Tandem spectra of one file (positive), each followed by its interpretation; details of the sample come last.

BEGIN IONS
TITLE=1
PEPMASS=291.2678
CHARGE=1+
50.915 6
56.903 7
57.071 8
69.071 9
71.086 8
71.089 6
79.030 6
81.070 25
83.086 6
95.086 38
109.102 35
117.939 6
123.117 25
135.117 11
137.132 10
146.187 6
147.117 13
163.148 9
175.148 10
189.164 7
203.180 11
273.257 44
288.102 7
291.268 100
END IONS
Composition C20H35O+; not identified further. Class: Prenol lipids. Elutes at 15.7 min.
Peak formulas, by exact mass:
- 291.268: C20H35O+ (precursor)
- 203.180: C15H23+ (C5H12O lost)
- 189.164: C14H21+
- 175.148: C13H19+
- 163.148: C12H19+
- 147.117: C11H15+
- 137.132: C10H17+
- 135.117: C10H15+
- 123.117: C9H15+
- 109.102: C8H13+
- 95.086: C7H11+
- 83.086: C6H11+
- 81.070: C6H9+
- 71.086: C5H11+
- 69.071: C5H9+
- 57.071: C4H9+

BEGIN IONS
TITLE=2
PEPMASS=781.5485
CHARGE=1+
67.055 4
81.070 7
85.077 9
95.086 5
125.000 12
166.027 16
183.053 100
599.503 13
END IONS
Low-mass fragments fit 95.086 C7H11+, 85.077 C4H9N2+, 81.070 C6H9+. No confident formula. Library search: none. Elutes at 15.7 min.

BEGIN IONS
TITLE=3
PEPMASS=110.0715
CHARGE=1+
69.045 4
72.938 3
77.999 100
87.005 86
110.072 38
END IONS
Composition C5H8N3+; not identified further. A better scan would help confirm this. Much of the strong signal is not assigned to this ion. Elutes at 15.7 min.

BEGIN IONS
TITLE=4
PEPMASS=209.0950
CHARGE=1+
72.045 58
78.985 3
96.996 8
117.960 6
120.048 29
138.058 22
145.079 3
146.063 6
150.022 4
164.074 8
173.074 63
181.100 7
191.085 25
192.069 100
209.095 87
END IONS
Tentative composition C7H17N2O3S+. This spectrum alone may not be enough to confirm it. Elutes at 15.7 min.
Peak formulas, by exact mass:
- 209.095: C7H17N2O3S+ (precursor)
- 192.069: C7H14NO3S+ (NH3 lost)
- 191.085: C7H15N2O2S+ (H2O lost)
- 181.100: C6H17N2O2S+ (CO lost)
- 173.074: C7H13N2OS+ (2 H2O lost)
- 164.074: C6H14NO2S+ (CH3NO lost)
- 150.022: C4H8NO3S+ (C3H9N lost)
- 146.063: C6H12NOS+ (CH5NO2 lost)
- 138.058: C4H12NO2S+ (C3H5NO lost)
- 120.048: C4H10NOS+ (C3H7NO2 lost)
- 96.996: CH5O3S+
- 72.045: C3H6NO+

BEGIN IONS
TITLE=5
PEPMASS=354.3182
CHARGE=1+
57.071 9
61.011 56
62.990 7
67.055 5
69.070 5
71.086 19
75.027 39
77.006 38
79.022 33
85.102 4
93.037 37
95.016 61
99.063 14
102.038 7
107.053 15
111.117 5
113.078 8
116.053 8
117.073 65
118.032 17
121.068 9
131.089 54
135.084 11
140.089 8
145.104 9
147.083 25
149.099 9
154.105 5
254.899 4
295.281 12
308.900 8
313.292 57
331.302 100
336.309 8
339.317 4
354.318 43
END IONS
Low-mass fragments fit 111.117 C8H15+, 71.086 C5H11+, 69.070 C5H9+, 67.055 C5H7+. No confident formula. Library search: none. Elutes at 15.8 min.

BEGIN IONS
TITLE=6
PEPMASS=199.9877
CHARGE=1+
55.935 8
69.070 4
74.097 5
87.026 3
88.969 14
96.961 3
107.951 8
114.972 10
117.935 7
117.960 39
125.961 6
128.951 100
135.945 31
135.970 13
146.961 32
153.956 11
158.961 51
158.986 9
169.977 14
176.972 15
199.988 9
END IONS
Reads as inorganic or metal-containing ion. Elutes at 15.7 min.

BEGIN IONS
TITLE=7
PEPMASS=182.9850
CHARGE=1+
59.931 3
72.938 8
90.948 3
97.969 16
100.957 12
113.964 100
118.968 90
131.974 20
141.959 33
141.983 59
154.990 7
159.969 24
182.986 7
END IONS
Probably not a sample metabolite as such: iron adduct ion, FeC5H7N2O2+. Elutes at 15.8 min.

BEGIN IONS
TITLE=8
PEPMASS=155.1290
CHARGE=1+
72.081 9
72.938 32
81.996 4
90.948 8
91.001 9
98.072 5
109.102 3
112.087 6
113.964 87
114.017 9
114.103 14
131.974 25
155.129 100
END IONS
Composition C7H15N4+; not identified further. A better scan would help confirm this. Much of the strong signal is not assigned to this ion. Elutes at 15.7 min.

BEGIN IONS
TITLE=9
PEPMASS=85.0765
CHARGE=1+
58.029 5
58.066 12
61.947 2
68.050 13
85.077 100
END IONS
Ion C4H9N2+, likely [M+H]+ of C4H8N2; structure open. Elutes at 15.8 min.
Peak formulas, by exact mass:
- 85.077: C4H9N2+ (precursor)
- 68.050: C4H6N+ (NH3 lost)
- 58.066: C3H8N+ (HCN lost)

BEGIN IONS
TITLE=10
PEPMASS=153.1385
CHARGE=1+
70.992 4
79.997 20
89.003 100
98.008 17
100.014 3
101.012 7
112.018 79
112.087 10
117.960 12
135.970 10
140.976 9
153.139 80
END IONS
Composition C9H17N2+; not identified further. This ion alone may not settle the call. Much of the strong signal is not assigned to this ion. Elutes at 15.8 min.

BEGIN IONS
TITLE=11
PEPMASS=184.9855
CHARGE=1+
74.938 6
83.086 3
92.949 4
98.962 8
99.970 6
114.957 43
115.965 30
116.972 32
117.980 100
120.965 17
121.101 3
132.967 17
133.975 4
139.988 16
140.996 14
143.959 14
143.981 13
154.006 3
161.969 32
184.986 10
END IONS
Reads as inorganic or metal-containing ion. Elutes at 15.8 min.

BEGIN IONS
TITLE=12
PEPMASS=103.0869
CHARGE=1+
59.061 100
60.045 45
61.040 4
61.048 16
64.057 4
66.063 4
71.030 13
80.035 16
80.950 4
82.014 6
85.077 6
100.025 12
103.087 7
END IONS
Ion C4H11N2O+, likely [M+H]+ of C4H10N2O; structure open. Elutes at 15.8 min.
Candidates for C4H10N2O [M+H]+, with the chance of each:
- 3,5-dimethyl-1,2,4-oxadiazolidine, CC1NOC(C)N1 (18%)
- 2,5-dimethyl-1,3,4-oxadiazolidine, CC1NNC(C)O1 (7%)
- not listed (75%)
Peak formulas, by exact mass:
- 103.087: C4H11N2O+ (precursor)
- 85.077: C4H9N2+ (H2O lost)
- 60.045: C2H6NO+ (C2H5N lost)
- 59.061: C2H7N2+ (C2H4O lost)

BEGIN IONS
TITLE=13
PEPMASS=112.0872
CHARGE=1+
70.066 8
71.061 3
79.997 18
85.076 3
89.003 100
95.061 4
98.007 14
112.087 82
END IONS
Ion C5H10N3+, likely [M+H]+ of C5H9N3; structure open. Much of the strong signal is not assigned to this ion. Elutes at 15.8 min.

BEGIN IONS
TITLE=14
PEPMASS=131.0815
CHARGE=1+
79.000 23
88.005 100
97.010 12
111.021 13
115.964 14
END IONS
Tentative composition C5H11N2O2+. This ion alone may not settle the call. Much of the strong signal is not assigned to this ion. Elutes at 15.8 min.

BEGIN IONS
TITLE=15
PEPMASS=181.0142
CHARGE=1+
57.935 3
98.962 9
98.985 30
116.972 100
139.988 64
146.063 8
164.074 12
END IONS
Reads as inorganic or metal-containing ion. Elutes at 15.8 min.

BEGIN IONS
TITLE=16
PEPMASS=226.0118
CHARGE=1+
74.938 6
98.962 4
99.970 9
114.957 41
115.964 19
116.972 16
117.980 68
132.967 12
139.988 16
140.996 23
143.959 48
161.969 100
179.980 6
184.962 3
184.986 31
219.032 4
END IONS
Reads as inorganic or metal-containing ion. Elutes at 15.8 min.

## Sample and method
Species: Spodoptera frugiperda fed on Gossypium (cotton)
MS platform: Q Exactive
Preparation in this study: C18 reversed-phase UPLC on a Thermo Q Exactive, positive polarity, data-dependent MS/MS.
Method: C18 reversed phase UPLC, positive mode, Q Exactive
Material: larval midgut content
Dataset: Massive Cotton pos gutcontent faeces
